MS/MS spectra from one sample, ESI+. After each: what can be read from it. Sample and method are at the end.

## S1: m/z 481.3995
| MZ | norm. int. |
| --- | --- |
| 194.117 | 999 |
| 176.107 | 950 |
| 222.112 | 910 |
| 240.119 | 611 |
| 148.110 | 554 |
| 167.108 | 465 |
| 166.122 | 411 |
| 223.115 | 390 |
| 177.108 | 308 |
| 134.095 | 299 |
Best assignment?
Fragments with one fitting formula: 134.095 C9H12N+. tR 9.4 min.

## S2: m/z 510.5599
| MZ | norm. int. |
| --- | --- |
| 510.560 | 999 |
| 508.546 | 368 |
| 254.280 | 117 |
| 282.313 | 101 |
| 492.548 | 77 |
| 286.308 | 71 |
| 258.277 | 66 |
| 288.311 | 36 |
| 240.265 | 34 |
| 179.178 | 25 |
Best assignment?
Tentative composition C34H72NO+. tR 9.0 min.

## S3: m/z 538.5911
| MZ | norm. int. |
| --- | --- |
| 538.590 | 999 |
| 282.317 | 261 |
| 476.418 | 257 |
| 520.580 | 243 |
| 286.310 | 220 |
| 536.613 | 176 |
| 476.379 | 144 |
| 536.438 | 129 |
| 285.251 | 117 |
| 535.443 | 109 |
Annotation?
Tentative composition C36H76NO+. tR 9.8 min.

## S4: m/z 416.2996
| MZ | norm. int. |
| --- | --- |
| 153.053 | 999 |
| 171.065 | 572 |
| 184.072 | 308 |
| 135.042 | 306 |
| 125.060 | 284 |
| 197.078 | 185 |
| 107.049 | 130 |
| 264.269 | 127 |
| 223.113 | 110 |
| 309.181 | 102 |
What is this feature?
Fragments with one fitting formula: 125.060 C7H9O2+. tR 8.2 min.

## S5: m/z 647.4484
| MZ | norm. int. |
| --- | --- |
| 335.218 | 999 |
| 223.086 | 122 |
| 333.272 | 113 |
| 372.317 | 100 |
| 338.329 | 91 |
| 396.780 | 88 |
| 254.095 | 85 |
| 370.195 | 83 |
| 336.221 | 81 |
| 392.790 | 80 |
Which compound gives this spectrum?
Tentative composition C36H64NaO8+. This spectrum alone may not be enough to confirm it. tR 8.3 min.

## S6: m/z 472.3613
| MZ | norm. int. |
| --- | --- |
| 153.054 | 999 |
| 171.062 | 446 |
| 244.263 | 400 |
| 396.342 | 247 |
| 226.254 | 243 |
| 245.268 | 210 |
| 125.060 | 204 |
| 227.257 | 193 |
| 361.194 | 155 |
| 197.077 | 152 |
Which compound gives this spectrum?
Tentative composition C26H50NO6+. tR 9.1 min.
Annotated peaks: 125.060 C7H9O2+; 153.054 C8H9O3+; 226.254 C15H32N+; 244.263 C15H34NO+

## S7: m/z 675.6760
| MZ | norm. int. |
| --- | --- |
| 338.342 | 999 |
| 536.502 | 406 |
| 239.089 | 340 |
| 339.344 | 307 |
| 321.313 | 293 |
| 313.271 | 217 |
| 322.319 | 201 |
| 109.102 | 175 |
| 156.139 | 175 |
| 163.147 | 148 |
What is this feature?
Tentative composition C44H87N2O2+. This scan alone may not settle the call. tR 9.5 min.

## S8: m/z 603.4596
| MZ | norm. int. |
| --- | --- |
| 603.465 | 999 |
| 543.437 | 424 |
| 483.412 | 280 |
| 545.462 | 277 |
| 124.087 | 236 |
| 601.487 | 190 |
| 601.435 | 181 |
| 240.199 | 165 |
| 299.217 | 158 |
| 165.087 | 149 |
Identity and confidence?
Unassigned. tR 10.6 min.

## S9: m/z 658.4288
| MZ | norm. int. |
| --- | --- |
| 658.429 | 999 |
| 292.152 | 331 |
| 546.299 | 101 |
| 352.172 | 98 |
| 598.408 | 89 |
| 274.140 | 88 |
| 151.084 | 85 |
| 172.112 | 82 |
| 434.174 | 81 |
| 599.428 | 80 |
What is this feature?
Losses from the precursor: C2H4O2 to 598.408. Fragments with one fitting formula: 172.112 C12H14N+. tR 9.4 min.

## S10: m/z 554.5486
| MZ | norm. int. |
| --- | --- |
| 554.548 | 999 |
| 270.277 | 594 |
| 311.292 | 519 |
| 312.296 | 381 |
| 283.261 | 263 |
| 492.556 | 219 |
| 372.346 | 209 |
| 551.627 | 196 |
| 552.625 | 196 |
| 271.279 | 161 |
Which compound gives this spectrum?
Not annotated. tR 10.2 min.

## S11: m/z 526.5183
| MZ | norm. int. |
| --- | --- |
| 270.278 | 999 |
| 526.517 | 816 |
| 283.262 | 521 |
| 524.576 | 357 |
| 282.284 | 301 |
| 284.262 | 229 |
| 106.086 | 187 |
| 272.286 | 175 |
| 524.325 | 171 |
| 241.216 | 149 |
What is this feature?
Fragments with one fitting formula: 106.086 C4H12NO2+. tR 9.7 min.

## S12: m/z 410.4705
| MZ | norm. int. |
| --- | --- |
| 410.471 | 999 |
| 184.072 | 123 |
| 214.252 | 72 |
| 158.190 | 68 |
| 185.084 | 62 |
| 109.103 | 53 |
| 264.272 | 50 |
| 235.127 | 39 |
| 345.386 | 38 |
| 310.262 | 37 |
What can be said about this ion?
Fragments with one fitting formula: 158.190 C10H24N+. tR 9.4 min.

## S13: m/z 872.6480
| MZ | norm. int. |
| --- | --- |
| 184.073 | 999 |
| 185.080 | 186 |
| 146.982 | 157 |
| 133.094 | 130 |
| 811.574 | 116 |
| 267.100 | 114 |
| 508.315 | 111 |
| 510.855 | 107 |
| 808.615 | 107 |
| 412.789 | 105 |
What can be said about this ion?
Tentative composition C52H91NO7P+. tR 8.8 min.
Annotated peaks: 184.073 C5H15NO4P+; 185.080 C9H13O4+; 267.100 C17H15O3+; 508.315 C28H47NO5P+; 808.615 C47H87NO7P+ loss of C5H4

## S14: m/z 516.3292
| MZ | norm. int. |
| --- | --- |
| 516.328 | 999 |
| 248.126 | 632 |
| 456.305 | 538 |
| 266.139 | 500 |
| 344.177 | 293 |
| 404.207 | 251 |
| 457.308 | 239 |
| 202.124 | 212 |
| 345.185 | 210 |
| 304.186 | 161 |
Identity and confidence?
Tentative composition C30H46NO6+. tR 8.5 min.

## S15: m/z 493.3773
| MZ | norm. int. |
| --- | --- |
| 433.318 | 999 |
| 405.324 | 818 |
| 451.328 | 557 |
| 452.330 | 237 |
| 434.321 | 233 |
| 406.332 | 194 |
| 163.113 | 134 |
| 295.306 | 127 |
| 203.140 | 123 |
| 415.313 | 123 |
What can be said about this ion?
Unknown. tR 9.7 min.

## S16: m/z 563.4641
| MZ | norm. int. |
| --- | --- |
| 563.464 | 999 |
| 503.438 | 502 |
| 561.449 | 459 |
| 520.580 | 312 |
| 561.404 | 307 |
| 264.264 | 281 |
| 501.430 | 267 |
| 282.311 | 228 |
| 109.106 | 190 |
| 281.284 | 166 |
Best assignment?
Tentative composition C35H63O5+. Much of the strong signal is not assigned to this ion. tR 10.7 min.

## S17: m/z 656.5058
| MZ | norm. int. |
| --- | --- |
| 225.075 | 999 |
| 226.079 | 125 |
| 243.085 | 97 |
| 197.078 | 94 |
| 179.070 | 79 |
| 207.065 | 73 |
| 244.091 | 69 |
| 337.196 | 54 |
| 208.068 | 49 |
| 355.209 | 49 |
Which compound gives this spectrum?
Tentative composition C37H70NO8+. This spectrum alone may not be enough to confirm it. tR 10.4 min.
Annotated peaks: 179.070 C10H11O3+; 207.065 C11H11O4+; 225.075 C11H13O5+; 243.085 C11H15O6+; 355.209 C19H31O6+

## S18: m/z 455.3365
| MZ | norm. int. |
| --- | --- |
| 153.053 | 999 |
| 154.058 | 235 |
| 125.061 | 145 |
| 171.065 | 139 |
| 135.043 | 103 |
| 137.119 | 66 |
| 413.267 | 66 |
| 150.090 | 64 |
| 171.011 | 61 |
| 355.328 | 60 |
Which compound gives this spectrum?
Tentatively CN(C)CCNC(=O)C(C)(C)NC(=O)c1cc2c(n(CC3CCCCC3)c1=O)CCCCCC2 or a related isomer (C27H44N4O3, [M+H-H2O]+). tR 9.2 min.
Annotated peaks: 153.053 C6H7N3O2+•; 171.065 C9H7N4+
Chance of each structure for C27H44N4O3 [M+H-H2O]+: 0.43 CN(C)CCNC(=O)C(C)(C)NC(=O)c1cc2c(n(CC3CCCCC3)c1=O)CCCCCC2; 0.57 something else

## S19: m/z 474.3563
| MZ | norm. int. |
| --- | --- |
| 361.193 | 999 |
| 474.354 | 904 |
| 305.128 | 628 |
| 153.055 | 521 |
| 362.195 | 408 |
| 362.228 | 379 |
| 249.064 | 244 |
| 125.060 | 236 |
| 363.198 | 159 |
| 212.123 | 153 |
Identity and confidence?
Tentative composition C29H48NO4+. Much of the strong signal is not assigned to this ion. tR 9.3 min.

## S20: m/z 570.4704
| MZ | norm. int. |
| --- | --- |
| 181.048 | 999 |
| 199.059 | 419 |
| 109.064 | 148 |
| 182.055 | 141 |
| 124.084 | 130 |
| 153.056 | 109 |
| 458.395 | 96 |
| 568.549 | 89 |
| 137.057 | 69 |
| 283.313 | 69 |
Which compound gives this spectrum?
Tentative composition C33H64NO6+. tR 10.7 min.
Annotated peaks: 109.064 C7H9O+; 153.056 C11H7N+•; 181.048 C9H9O4+; 199.059 C9H11O5+

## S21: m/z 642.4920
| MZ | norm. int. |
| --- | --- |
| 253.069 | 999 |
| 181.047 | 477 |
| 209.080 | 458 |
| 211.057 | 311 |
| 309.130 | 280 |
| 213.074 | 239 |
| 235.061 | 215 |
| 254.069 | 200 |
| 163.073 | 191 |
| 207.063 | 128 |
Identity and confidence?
C36H68NO8+; most likely C36H64O8 as [M+NH4]+. No structure assigned. tR 10.3 min.
Annotated peaks: 207.063 C11H11O4+; 209.080 C11H13O4+; 213.074 C10H13O5+; 235.061 C12H11O5+; 253.069 C12H13O6+; 309.130 C16H21O6+

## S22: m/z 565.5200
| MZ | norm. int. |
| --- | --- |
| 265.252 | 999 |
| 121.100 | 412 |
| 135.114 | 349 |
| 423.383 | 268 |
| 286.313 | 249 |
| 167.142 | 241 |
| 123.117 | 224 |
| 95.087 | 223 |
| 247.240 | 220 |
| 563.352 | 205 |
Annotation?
Tentative composition C36H69O4+. This scan alone may not settle the call. tR 8.6 min.

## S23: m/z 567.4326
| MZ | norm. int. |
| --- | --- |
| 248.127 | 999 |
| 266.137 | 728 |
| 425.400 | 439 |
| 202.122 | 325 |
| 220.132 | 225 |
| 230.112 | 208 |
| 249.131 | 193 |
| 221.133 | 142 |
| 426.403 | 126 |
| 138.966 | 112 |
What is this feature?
Unassigned. tR 9.4 min.

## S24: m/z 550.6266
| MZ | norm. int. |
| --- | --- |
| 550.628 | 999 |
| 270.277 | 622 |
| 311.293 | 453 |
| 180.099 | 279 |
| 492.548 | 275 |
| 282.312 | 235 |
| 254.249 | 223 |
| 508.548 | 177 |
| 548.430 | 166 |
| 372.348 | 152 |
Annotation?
Tentative composition C38H80N+. Much of the strong signal is not assigned to this ion. tR 10.3 min.

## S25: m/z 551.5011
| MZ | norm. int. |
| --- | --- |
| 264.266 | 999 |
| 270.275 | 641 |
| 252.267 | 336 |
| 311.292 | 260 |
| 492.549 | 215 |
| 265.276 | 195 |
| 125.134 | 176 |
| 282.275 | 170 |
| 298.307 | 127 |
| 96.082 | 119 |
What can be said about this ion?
No annotation. tR 10.9 min.

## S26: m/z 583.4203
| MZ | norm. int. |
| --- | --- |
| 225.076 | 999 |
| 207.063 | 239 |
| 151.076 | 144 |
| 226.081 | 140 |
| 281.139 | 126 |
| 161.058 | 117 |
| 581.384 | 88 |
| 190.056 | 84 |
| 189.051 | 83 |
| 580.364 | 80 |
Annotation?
Tentative composition C33H59O8+. This ion alone may not settle the call. tR 9.8 min.
Annotated peaks: 225.076 C11H13O5+; 281.139 C15H21O5+

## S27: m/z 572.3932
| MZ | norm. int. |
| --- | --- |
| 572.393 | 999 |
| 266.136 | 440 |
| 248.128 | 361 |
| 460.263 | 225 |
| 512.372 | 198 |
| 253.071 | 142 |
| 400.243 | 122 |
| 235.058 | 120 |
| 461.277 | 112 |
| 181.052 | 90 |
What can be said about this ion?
Losses from the precursor: C2H4O2 to 512.372. tR 9.2 min.

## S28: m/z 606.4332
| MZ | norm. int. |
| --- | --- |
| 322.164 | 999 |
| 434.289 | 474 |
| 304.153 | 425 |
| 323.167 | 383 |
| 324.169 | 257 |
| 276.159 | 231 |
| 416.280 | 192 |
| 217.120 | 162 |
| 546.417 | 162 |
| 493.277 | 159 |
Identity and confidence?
Candidate ion formulas, none certain: C32H64NO7S+ (score 0.22, explains 88%). tR 9.6 min.

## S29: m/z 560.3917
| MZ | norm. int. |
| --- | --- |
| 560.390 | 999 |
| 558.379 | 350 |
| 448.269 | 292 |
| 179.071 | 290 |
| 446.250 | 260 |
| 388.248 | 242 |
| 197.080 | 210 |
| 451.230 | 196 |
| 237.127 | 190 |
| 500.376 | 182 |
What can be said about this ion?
Candidate ion formulas, none certain: C33H54NO6+ (score 0.42, explains 68%). tR 9.2 min.

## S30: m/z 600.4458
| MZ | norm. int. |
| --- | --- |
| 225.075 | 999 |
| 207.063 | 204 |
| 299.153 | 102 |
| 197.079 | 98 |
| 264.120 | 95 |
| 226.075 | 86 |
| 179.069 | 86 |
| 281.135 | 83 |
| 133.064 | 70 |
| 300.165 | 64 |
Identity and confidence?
Tentative composition C33H62NO8+. This scan alone may not settle the call. tR 9.7 min.
Annotated peaks: 133.064 C9H9O+; 179.069 C10H11O3+; 197.079 C10H13O4+; 207.063 C11H11O4+; 225.075 C11H13O5+; 264.120 C14H18NO4+; 300.165 C11H26NO8+

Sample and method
Organism or sample type: Homo sapiens
Instrument: maXis
Dose: pH 5
Material: cystic fibrosis sputum
Treatment: culture in medium at set pH
Clinical group: cystic fibrosis
Dataset: WinCF pH Experiment Dec 2015
Tags: Cystic Fibrosis
